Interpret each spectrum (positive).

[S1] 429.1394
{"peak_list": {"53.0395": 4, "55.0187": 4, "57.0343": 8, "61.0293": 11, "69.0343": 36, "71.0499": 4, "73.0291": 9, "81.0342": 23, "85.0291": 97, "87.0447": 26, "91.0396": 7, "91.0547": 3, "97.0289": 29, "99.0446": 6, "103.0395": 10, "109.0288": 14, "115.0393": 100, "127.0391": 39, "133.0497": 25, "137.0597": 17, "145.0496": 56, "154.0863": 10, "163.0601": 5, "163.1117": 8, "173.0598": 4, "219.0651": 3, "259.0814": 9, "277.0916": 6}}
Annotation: Ion formula probably C19H25O11+. Collision energy 27.5.
Assigned peaks: 53.0395: C4H5+ | 57.0343: C3H5O+ | 61.0293: C2H5O2+ | 69.0343: C4H5O+ | 71.0499: C4H7O+ | 73.0291: C3H5O2+ | 81.0342: C5H5O+ | 85.0291: C4H5O2+ | 87.0447: C4H7O2+ | 91.0396: C3H7O3+ | 97.0289: C5H5O2+ | 99.0446: C5H7O2+ | 103.0395: C4H7O3+ | 109.0288: C6H5O2+ | 115.0393: C5H7O3+ | 127.0391: C6H7O3+ | 133.0497: C5H9O4+ | 137.0597: C8H9O2+ | 145.0496: C6H9O4+ | 163.0601: C6H11O5+ | 163.1117: C11H15O+ | 173.0598: C11H9O2+ | 259.0814: C11H15O7+ | 277.0916: C11H17O8+

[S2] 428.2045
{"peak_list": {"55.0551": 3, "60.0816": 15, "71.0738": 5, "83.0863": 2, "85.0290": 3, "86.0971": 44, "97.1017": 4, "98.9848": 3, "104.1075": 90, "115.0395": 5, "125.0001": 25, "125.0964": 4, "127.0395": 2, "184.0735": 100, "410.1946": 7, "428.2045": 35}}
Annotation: Likely the lipid LPC 9:1;O2 (C17H34NO9P, [M+H]+). Collision energy 27.5.
Assigned peaks: 60.0816: C3H10N+ | 86.0971: C5H12N+ | 104.1075: C5H14NO+ | 115.0395: C5H7O3+ | 125.0001: C2H6O4P+ | 184.0735: C5H15NO4P+ | 410.1946: C17H33NO8P+ loss of H2O | 428.2045: C17H35NO9P+ precursor

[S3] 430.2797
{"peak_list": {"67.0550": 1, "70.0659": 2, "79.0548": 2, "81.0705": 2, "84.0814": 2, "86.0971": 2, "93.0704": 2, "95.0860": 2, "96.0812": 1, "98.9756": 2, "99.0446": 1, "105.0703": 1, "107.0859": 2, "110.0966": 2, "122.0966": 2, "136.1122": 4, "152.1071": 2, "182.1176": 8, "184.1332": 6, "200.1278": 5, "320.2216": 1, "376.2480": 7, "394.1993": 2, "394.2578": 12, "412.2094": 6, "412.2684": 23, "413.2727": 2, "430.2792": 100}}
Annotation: Ion formula probably C22H40NO7+. The call may need more than this one scan. Collision energy 27.5.
Assigned peaks: 67.0550: C5H7+ | 79.0548: C6H7+ | 81.0705: C6H9+ | 93.0704: C7H9+ | 95.0860: C7H11+ | 99.0446: C5H7O2+ | 105.0703: C8H9+ | 107.0859: C8H11+ | 152.1071: C9H14NO+ | 182.1176: C10H16NO2+ | 184.1332: C10H18NO2+ | 200.1278: C10H18NO3+ | 320.2216: C19H30NO3+ | 376.2480: C22H34NO4+ loss of 3 H2O | 394.2578: C22H36NO5+ loss of 2 H2O | 412.2684: C22H38NO6+ loss of H2O | 430.2792: C22H40NO7+ precursor

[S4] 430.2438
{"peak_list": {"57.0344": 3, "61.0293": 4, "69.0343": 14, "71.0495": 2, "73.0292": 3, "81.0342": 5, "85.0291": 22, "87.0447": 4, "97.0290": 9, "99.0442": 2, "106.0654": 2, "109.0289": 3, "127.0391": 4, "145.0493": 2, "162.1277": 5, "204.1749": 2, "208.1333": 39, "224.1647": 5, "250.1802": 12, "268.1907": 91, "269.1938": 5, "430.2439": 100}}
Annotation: Ion formula probably C21H36NO8+. Collision energy 27.5.
Assigned peaks: 61.0293: C2H5O2+ | 69.0343: C4H5O+ | 81.0342: C5H5O+ | 85.0291: C4H5O2+ | 87.0447: C4H7O2+ | 97.0290: C5H5O2+ | 127.0391: C6H7O3+ | 162.1277: C11H16N+ | 208.1333: C12H18NO2+ | 224.1647: C13H22NO2+ | 250.1802: C15H24NO2+ | 268.1907: C15H26NO3+ | 430.2439: C21H36NO8+ precursor

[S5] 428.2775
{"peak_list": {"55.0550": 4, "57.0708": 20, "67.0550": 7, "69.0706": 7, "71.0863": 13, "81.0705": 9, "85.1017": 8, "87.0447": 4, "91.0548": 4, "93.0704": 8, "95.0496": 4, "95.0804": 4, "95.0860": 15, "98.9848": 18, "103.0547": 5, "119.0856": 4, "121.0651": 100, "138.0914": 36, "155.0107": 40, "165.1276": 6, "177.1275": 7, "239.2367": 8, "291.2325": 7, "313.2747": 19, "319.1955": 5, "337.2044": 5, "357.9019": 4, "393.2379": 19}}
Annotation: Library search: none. Candidate ion formulas, none certain: C19H43NO7P+ (score 0.52, explains 68%). The first would be C19H42NO7P as [M+H]+. Under C19H43NO7P+: fragments: 239.2367 C16H31O+, 177.1275 C12H17O+, 165.1276 C11H17O+, 155.0107 C3H8O5P+, 138.0914 C8H12NO+, 121.0651 C8H9O+, 103.0547 C8H7+, 98.9848 H4O4P+, 95.0860 C7H11+, 95.0496 C6H7O+, 93.0704 C7H9+, 91.0548 C7H7+, 87.0447 C4H7O2+, 85.1017 C6H13+, 81.0705 C6H9+, 71.0863 C5H11+, 69.0706 C5H9+, 67.0550 C5H7+, 57.0708 C4H9+. Collision energy 27.5.

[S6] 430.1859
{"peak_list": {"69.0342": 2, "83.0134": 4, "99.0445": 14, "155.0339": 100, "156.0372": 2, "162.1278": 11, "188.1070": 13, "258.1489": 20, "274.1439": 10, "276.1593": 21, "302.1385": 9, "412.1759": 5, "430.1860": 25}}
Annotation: Ion formula probably C23H28NO7+. Collision energy 27.5.
Assigned peaks: 83.0134: C4H3O2+ | 99.0445: C5H7O2+ | 155.0339: C7H7O4+ | 162.1278: C11H16N+ | 188.1070: C12H14NO+ | 258.1489: C16H20NO2+ | 274.1439: C16H20NO3+ | 276.1593: C16H22NO3+ | 302.1385: C17H20NO4+ | 412.1759: C23H26NO6+ loss of H2O | 430.1860: C23H28NO7+ precursor

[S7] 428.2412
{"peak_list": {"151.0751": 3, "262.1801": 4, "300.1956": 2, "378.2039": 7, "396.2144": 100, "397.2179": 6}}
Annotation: Ion formula probably C23H35NNaO5+. Collision energy 27.5.
Assigned peaks: 396.2144: C22H31NNaO4+ loss of CH4O

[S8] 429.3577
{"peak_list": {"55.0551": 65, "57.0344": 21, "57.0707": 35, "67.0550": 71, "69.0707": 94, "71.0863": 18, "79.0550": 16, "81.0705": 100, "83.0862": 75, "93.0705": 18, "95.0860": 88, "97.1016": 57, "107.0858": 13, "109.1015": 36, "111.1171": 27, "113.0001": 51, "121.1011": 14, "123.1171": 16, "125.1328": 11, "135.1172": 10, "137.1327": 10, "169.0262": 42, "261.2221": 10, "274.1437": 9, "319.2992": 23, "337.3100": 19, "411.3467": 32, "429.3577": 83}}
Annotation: A weak lead: MG 22:1;O, C25H48O5, [M+H]+. Collision energy 27.5.
Assigned peaks: 55.0551: C4H7+ | 57.0344: C3H5O+ | 57.0707: C4H9+ | 67.0550: C5H7+ | 69.0707: C5H9+ | 71.0863: C5H11+ | 79.0550: C6H7+ | 81.0705: C6H9+ | 83.0862: C6H11+ | 93.0705: C7H9+ | 95.0860: C7H11+ | 97.1016: C7H13+ | 107.0858: C8H11+ | 109.1015: C8H13+ | 111.1171: C8H15+ | 121.1011: C9H13+ | 123.1171: C9H15+ | 125.1328: C9H17+ | 135.1172: C10H15+ | 137.1327: C10H17+ | 319.2992: C22H39O+ | 337.3100: C22H41O2+ loss of C3H8O3 | 411.3467: C25H47O4+ loss of H2O | 429.3577: C25H49O5+ precursor

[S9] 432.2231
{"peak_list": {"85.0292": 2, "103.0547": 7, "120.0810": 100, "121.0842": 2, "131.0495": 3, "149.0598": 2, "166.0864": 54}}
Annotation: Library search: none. Candidate ion formulas, none certain: C20H34NO9+ (score 0.87, explains 80%). The first would be C20H30O9 as [M+NH4]+. Under C20H34NO9+: fragments: 166.0864 C9H12NO2+, 103.0547 C8H7+. Collision energy 27.5.

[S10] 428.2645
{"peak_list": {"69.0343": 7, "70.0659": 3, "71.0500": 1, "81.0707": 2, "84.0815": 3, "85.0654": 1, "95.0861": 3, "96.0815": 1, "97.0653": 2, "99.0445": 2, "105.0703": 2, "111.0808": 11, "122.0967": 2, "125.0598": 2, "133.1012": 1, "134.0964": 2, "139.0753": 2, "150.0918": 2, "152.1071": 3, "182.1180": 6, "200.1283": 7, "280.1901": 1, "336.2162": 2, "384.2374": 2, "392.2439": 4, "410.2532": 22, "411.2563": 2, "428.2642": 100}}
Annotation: Ion C22H38NO7+, likely [M+H]+ of C22H37NO7; structure open. Collision energy 27.5.
Assigned peaks: 69.0343: C4H5O+ | 70.0659: C4H8N+ | 71.0500: C4H7O+ | 81.0707: C6H9+ | 84.0815: C5H10N+ | 85.0654: C5H9O+ | 95.0861: C7H11+ | 96.0815: C6H10N+ | 97.0653: C6H9O+ | 99.0445: C5H7O2+ | 105.0703: C8H9+ | 111.0808: C7H11O+ | 122.0967: C8H12N+ | 125.0598: C7H9O2+ | 133.1012: C10H13+ | 134.0964: C9H12N+ | 139.0753: C8H11O2+ | 150.0918: C9H12NO+ | 152.1071: C9H14NO+ | 182.1180: C10H16NO2+ | 200.1283: C10H18NO3+ | 280.1901: C16H26NO3+ | 336.2162: C19H30NO4+ loss of C3H8O3 | 384.2374: C20H34NO6+ loss of C2H4O | 392.2439: C22H34NO5+ loss of 2 H2O | 410.2532: C22H36NO6+ loss of H2O | 428.2642: C22H38NO7+ precursor

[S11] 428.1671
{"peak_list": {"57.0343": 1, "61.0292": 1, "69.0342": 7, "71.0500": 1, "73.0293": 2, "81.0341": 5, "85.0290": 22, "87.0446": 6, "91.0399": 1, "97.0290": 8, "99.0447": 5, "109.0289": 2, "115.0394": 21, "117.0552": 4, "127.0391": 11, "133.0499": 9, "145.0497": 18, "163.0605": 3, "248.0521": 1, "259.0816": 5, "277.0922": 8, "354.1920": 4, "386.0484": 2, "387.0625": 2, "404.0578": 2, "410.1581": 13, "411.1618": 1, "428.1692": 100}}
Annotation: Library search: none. Candidate ion formulas, none certain: C21H27NNaO7+ (score 0.51, explains 78%); C16H31NO10P+ (score 0.17, explains 83%). The first would be C21H27NO7 as [M+Na]+. Under C21H27NNaO7+: main product ions: 410.1581 C21H25NNaO6+, 259.0816 C11H15O7+, 248.0521 C10H11NNaO5+, 163.0605 C6H11O5+, 145.0497 C6H9O4+, 133.0499 C5H9O4+, 127.0391 C6H7O3+, 117.0552 C5H9O3+, 115.0394 C5H7O3+, 109.0289 C6H5O2+, 99.0447 C5H7O2+, 97.0290 C5H5O2+, 91.0399 C3H7O3+, 87.0446 C4H7O2+, 85.0290 C4H5O2+, 81.0341 C5H5O+, 73.0293 C3H5O2+, 71.0500 C4H7O+, 69.0342 C4H5O+, 61.0292 C2H5O2+, 57.0343 C3H5O+. Collision energy 27.5.

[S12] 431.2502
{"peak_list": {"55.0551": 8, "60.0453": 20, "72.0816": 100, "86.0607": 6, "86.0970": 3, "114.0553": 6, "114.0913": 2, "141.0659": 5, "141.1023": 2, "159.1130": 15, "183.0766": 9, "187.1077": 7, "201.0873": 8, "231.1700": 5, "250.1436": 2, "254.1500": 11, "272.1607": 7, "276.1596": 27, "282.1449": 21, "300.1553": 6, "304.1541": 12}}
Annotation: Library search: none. Formula: undetermined. Small ions: 159.1130 C7H15N2O2+, 114.0553 C5H8NO2+, 86.0607 C4H8NO+. Collision energy 27.5.

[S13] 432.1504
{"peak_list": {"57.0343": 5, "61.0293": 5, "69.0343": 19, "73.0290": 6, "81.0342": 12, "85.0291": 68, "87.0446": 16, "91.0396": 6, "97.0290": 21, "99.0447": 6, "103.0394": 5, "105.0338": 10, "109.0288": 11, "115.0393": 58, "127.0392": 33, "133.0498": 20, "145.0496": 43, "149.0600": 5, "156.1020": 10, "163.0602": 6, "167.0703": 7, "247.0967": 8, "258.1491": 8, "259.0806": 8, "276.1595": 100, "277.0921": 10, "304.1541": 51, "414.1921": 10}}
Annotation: Ion formula probably C18H26NO11+. Collision energy 27.5.
Assigned peaks: 57.0343: C3H5O+ | 61.0293: C2H5O2+ | 69.0343: C4H5O+ | 73.0290: C3H5O2+ | 81.0342: C5H5O+ | 85.0291: C4H5O2+ | 87.0446: C4H7O2+ | 91.0396: C3H7O3+ | 97.0290: C5H5O2+ | 99.0447: C5H7O2+ | 103.0394: C4H7O3+ | 105.0338: C7H5O+ | 109.0288: C6H5O2+ | 115.0393: C5H7O3+ | 127.0392: C6H7O3+ | 133.0498: C5H9O4+ | 145.0496: C6H9O4+ | 149.0600: C9H9O2+ | 156.1020: C8H14NO2+ | 163.0602: C6H11O5+ | 167.0703: C9H11O3+ | 247.0967: C14H15O4+ | 258.1491: C16H20NO2+ | 259.0806: C11H15O7+ | 276.1595: C16H22NO3+ | 277.0921: C11H17O8+

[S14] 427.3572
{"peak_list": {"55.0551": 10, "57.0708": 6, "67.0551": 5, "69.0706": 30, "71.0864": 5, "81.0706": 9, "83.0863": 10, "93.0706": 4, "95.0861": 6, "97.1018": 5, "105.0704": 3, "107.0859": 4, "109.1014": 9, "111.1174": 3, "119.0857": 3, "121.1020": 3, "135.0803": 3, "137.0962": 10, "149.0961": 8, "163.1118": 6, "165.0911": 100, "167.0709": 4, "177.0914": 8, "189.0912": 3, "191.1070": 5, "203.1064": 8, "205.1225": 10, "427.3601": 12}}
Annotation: Ion C29H47O2+, likely [M+H]+ of C29H46O2; structure open. Class: Prenol lipids. Collision energy 27.5.
Structure candidates for C29H46O2 [M+H]+, most likely first: CC(C)=CCCC(C)=CCCC(C)CCCC1(C)CCc2c(C)c(O)c(C)c(C)c2O1, p=0.49 | something else, p=0.51
Assigned peaks: 55.0551: C4H7+ | 57.0708: C4H9+ | 67.0551: C5H7+ | 69.0706: C5H9+ | 71.0864: C5H11+ | 81.0706: C6H9+ | 83.0863: C6H11+ | 95.0861: C7H11+ | 97.1018: C7H13+ | 107.0859: C8H11+ | 109.1014: C8H13+ | 137.0962: C9H13O+ | 149.0961: C10H13O+ | 163.1118: C11H15O+ | 165.0911: C10H13O2+ | 177.0914: C11H13O2+ | 191.1070: C12H15O2+ | 203.1064: C13H15O2+ | 205.1225: C13H17O2+ | 427.3601: C29H47O2+ precursor

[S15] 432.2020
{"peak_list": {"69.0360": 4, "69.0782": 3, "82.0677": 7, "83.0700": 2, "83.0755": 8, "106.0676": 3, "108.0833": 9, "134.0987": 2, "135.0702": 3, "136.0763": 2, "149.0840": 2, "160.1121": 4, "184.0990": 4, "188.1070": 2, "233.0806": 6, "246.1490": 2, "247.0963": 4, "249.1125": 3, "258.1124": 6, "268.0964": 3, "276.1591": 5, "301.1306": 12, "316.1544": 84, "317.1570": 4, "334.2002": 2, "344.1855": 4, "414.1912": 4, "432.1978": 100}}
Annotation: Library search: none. Candidate ion formulas, none certain: C23H30NO7+ (score 0.82, explains 62%). The first would be C23H29NO7 as [M+H]+. Under C23H30NO7+: fragments: 414.1912 C23H28NO6+, 344.1855 C20H26NO4+, 316.1544 C18H22NO4+, 276.1591 C16H22NO3+, 258.1124 C15H16NO3+, 247.0963 C14H15O4+, 233.0806 C13H13O4+, 160.1121 C11H14N+. Collision energy 27.5.

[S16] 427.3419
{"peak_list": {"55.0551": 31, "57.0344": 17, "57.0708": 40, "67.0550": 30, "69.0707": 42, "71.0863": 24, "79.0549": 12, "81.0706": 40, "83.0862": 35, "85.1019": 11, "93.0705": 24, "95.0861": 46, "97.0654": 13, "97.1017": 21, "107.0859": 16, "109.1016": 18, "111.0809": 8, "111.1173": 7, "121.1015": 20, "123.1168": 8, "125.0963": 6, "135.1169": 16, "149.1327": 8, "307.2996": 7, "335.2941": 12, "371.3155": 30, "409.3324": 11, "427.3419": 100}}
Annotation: Ion formula probably C25H47O5+. Collision energy 27.5.
Assigned peaks: 55.0551: C4H7+ | 57.0344: C3H5O+ | 57.0708: C4H9+ | 67.0550: C5H7+ | 69.0707: C5H9+ | 71.0863: C5H11+ | 79.0549: C6H7+ | 81.0706: C6H9+ | 83.0862: C6H11+ | 85.1019: C6H13+ | 93.0705: C7H9+ | 95.0861: C7H11+ | 97.0654: C6H9O+ | 97.1017: C7H13+ | 107.0859: C8H11+ | 109.1016: C8H13+ | 111.0809: C7H11O+ | 111.1173: C8H15+ | 121.1015: C9H13+ | 123.1168: C9H15+ | 125.0963: C8H13O+ | 135.1169: C10H15+ | 149.1327: C11H17+ | 307.2996: C21H39O+ | 335.2941: C22H39O2+ loss of C3H8O3 | 371.3155: C22H43O4+ loss of C3H4O | 409.3324: C25H45O4+ loss of H2O | 427.3419: C25H47O5+ precursor

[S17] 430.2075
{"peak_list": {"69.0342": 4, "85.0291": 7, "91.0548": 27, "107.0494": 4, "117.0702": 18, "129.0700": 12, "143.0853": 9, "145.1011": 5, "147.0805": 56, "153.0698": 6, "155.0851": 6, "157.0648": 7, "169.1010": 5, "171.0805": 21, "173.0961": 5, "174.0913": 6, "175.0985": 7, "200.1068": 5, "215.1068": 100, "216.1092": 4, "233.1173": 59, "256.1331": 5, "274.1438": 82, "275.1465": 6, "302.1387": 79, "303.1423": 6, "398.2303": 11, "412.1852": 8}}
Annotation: Ion formula probably C20H32NO9+. Collision energy 27.5.
Assigned peaks: 69.0342: C4H5O+ | 85.0291: C4H5O2+ | 91.0548: C7H7+ | 107.0494: C7H7O+ | 117.0702: C9H9+ | 129.0700: C10H9+ | 143.0853: C11H11+ | 145.1011: C11H13+ | 147.0805: C10H11O+ | 153.0698: C12H9+ | 155.0851: C12H11+ | 157.0648: C11H9O+ | 169.1010: C13H13+ | 171.0805: C12H11O+ | 173.0961: C12H13O+ | 174.0913: C11H12NO+ | 200.1068: C13H14NO+ | 215.1068: C14H15O2+ | 233.1173: C14H17O3+ | 302.1387: C17H20NO4+

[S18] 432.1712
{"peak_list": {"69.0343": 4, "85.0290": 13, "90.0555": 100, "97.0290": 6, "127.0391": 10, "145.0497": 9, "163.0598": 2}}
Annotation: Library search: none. Candidate ion formulas, none certain: C15H30NO13+ (score 0.85, explains 80%). Under C15H30NO13+: main product ions: 145.0497 C6H9O4+, 127.0391 C6H7O3+, 97.0290 C5H5O2+, 85.0290 C4H5O2+, 69.0343 C4H5O+. Collision energy 27.5.

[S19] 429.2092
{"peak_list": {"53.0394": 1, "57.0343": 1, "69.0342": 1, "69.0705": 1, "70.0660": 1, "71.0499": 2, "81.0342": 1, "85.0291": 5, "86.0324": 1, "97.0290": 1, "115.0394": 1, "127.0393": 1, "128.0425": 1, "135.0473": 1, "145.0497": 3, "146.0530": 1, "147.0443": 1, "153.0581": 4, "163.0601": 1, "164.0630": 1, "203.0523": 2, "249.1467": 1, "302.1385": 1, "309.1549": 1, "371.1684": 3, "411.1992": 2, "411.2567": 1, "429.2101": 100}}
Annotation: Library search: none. Formula: undetermined. Mass differences fit H2O to 411.1992, C6H12O6 to 249.1467. Small ions: 163.0601 C6H11O5+, 145.0497 C6H9O4+, 127.0393 C6H7O3+, 115.0394 C5H7O3+, 97.0290 C5H5O2+, 85.0291 C4H5O2+. Often a marker: 163.0601 (hexose oxonium); isomers are possible. Collision energy 27.5.

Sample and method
Study organism: Stemona japonica
Instrument: Q Exactive
Dataset: Reference metabolome of Stemona japonica, several tissues, redundant spectra removed
